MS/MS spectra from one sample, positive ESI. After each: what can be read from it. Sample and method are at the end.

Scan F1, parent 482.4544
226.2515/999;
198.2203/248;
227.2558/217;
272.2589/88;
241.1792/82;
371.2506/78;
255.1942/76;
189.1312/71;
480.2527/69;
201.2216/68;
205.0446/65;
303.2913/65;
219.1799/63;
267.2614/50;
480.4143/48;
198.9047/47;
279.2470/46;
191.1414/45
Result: Tentative composition C30H60NO3+. This scan alone may not settle the call. Eluted at 10.3 min.

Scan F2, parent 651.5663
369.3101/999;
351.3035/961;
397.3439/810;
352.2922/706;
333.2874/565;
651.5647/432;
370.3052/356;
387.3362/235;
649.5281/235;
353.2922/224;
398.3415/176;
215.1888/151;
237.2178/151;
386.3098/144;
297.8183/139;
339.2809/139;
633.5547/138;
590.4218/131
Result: Mass differences fit H2O to 633.5547. Formula candidates: C39H75N2O5+, score 0.88. The first would be C39H74N2O5 as [M+H]+. Assuming C39H75N2O5+: fragments: 633.5547 C39H73N2O4+, 397.3439 C23H45N2O3+, 369.3101 C21H41N2O3+, 351.3035 C26H39+. Eluted at 12.1 min.

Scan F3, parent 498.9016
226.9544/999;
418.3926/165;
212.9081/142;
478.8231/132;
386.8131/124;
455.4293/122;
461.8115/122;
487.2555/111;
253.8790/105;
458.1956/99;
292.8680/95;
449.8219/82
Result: Reads as inorganic or metal-containing ion. (p = 0.65). Eluted at 12.1 min.

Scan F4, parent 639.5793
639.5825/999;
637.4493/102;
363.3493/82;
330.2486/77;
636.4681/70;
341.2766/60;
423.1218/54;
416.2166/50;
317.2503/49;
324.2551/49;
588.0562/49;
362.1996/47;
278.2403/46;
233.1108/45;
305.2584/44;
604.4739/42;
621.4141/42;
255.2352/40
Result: Tentative composition C40H76N2NaO2+. Another ion of the same compound would help confirm this. Eluted at 11.3 min.

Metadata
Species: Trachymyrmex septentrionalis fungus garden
MS platform: maXis
Sample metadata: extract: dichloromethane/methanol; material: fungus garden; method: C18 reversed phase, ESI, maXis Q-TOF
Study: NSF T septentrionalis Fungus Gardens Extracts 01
